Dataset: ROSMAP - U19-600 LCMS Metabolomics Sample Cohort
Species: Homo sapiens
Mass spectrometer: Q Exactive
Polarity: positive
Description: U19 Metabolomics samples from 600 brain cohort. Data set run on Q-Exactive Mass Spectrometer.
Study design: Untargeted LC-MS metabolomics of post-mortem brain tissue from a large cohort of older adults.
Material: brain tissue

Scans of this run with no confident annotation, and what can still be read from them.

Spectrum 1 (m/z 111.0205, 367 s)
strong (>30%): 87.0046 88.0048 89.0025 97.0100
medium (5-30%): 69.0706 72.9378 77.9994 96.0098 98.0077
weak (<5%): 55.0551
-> Ion formula probably C2H8O3P+. This scan alone may not settle the call. Much of the strong signal is not assigned to this ion.

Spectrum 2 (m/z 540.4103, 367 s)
strong (>30%): 57.0707 [C4H9+] 71.0862 [C5H11+] 85.1018 [C6H13+] 89.0603 [C4H9O2+] 103.0394 [C4H7O3+] 133.0860 [C6H13O3+]
medium (5-30%): 59.0499 [C3H7O+] 87.0446 [C4H7O2+] 103.0758 [C5H11O2+] 177.1124 [C8H17O4+]
-> Tentatively CCCCCCCCCCCCCOCCOCCOCCOCCOCCOCCOCC(=O)O or a related isomer (C27H54O9, [M+NH4]+).
Candidates for C27H54O9 [M+NH4]+, with the chance of each: CCCCCCCCCCCCCOCCOCCOCCOCCOCCOCCOCC(=O)O, p=0.67 | not listed, p=0.33

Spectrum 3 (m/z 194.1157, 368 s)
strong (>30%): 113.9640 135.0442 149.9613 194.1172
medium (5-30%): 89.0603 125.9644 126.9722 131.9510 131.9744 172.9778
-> Reads as inorganic or metal-containing ion. This scan alone may not settle the call.

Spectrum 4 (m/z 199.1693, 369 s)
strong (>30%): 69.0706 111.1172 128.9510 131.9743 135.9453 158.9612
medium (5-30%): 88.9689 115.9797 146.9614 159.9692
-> Ion C12H23O2+, likely [M+H]+ of C12H22O2; structure open. Much of the strong signal is not assigned to this ion.

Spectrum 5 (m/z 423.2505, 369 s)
strong (>30%): 180.9897 [C4H6O6P+]
medium (5-30%): 152.9948 [C3H6O5P+] 162.9791 [C4H4O5P+] 237.0522 [C8H14O6P+]
weak (<5%): 57.0707 134.9842 181.9930 199.0003 311.1252
-> Tentatively dibutyl 2-dibutoxyphosphorylbutanedioate, CCCCOC(=O)CC(C(=O)OCCCC)P(=O)(OCCCC)OCCCC (C20H39O7P, [M+H]+). Likely class: Organic phosphonic acids and derivatives.
Candidates for C20H39O7P [M+H]+, with the chance of each: dibutyl 2-dibutoxyphosphorylbutanedioate, CCCCOC(=O)CC(C(=O)OCCCC)P(=O)(OCCCC)OCCCC, p=0.63 | not listed, p=0.37

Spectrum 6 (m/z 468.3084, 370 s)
strong (>30%): 180.9897 [C4H6O6P+]
medium (5-30%): 89.0602 [C4H9O2+] 152.9945 [C3H6O5P+] 162.9789 [C4H4O5P+] 237.0520 [C8H14O6P+] 293.1151 311.1255 [C12H24O7P+] 367.1876
weak (<5%): 181.9930 368.3523
-> Ion C22H47NO7P+, likely [M+NH4]+ of C22H43O7P; structure open.

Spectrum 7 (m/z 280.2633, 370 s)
strong (>30%): 67.0550 [C5H7+] 69.0706 [C5H9+] 81.0705 [C6H9+] 83.0861 [C6H11+] 95.0860 [C7H11+] 97.1017 [C7H13+] 109.1015 [C8H13+] 245.2263 [C18H29+ (H2O + NH3 lost)] 263.2368 [C18H31O+ (NH3 lost)] 280.2634 [C18H34NO+ (precursor)]
-> Tentatively the lipid FA 18:2 amide (C18H33NO, [M+H]+).

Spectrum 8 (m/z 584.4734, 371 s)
strong (>30%): 57.0707 [C4H9+] 71.0862 [C5H11+] 85.1018 [C6H13+] 89.0603 [C4H9O2+] 103.0394 [C4H7O3+] 133.0861 [C6H13O3+]
medium (5-30%): 69.0705 [C5H9+] 87.0447 [C4H7O2+] 117.0913 [C6H13O2+] 177.1123 [C8H17O4+]
-> Tentatively CCCCCCCCCCCCCCOCCOCCOCCOCCOCCOCCOCCOCCO or a related isomer (C30H62O9, [M+NH4]+). Likely class: Organooxygen compounds.
Candidates for C30H62O9 [M+NH4]+, with the chance of each: CCCCCCCCCCCCCCOCCOCCOCCOCCOCCOCCOCCOCCO, p=0.50 | not listed, p=0.50

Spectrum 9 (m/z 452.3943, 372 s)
strong (>30%): 57.0707 [C4H9+] 71.0862 [C5H11+] 85.1018 [C6H13+] 89.0602 103.0394 [C4H7O3+] 133.0860 239.1488 [C10H23O6+] 385.1783
medium (5-30%): 386.1822 435.3677
-> Tentatively CCCCCCCCCCCCCCOCCOCCOCCOCCOCCO or a related isomer (C24H50O6, [M+NH4]+).
Candidates for C24H50O6 [M+NH4]+, with the chance of each: CCCCCCCCCCCCCCOCCOCCOCCOCCOCCO, p=0.57 | not listed, p=0.43

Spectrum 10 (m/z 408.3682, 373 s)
strong (>30%): 57.0707 [C4H9+] 71.0862 [C5H11+] 85.1018 [C6H13+] 87.0446 [C4H7O2+] 89.0602 133.0860 163.0965 [C7H15O4+] 195.1225 [C8H19O5+] 391.3416 [C22H47O5+ (NH3 lost)]
medium (5-30%): 103.0394 [C4H7O3+]
-> Tentatively 2-[2-[2-(2-tetradecoxyethoxy)ethoxy]ethoxy]ethanol, CCCCCCCCCCCCCCOCCOCCOCCOCCO or a related isomer (C22H46O5, [M+NH4]+).
Candidates for C22H46O5 [M+NH4]+, with the chance of each: 2-[2-[2-(2-tetradecoxyethoxy)ethoxy]ethoxy]ethanol, CCCCCCCCCCCCCCOCCOCCOCCOCCO, p=0.20 | not listed, p=0.80

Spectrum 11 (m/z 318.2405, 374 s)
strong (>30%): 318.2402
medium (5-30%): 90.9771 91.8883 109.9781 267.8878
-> Ion formula C18H33NNaO2+; adduct and structure open. Another ion of the same compound would help confirm this.

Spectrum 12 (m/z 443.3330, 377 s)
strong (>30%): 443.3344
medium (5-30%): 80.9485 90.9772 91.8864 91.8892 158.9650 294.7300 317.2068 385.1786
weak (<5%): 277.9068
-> Ion formula probably C23H48NaO6+. Another ion of the same compound would help confirm this.

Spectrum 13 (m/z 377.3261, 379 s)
strong (>30%): 89.0602 133.0860 195.1227 [C8H19O5+]
medium (5-30%): 57.0707 [C4H9+] 71.0862 [C5H11+] 85.1017 [C6H13+] 107.0707 [C4H11O3+] 151.0966 [C6H15O4+] 196.1261
weak (<5%): 90.9772
-> Tentatively 2-[2-[2-(2-tridecoxyethoxy)ethoxy]ethoxy]ethanol, CCCCCCCCCCCCCOCCOCCOCCOCCO or a related isomer (C21H44O5, [M+H]+). Likely class: Organooxygen compounds.
Candidates for C21H44O5 [M+H]+, with the chance of each: 2-[2-[2-(2-tridecoxyethoxy)ethoxy]ethoxy]ethanol, CCCCCCCCCCCCCOCCOCCOCCOCCO, p=0.58 | not listed, p=0.42

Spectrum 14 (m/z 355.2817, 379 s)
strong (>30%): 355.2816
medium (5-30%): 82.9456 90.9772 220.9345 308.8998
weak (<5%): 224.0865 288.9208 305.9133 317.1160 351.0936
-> Ion formula C19H40NaO4+; adduct and structure open. Another ion of the same compound would help confirm this.

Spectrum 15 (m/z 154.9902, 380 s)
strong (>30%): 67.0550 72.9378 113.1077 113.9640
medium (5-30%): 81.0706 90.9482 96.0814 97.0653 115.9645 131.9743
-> Probably not a sample metabolite as such: iron adduct ion, FeC4H7N2O+.
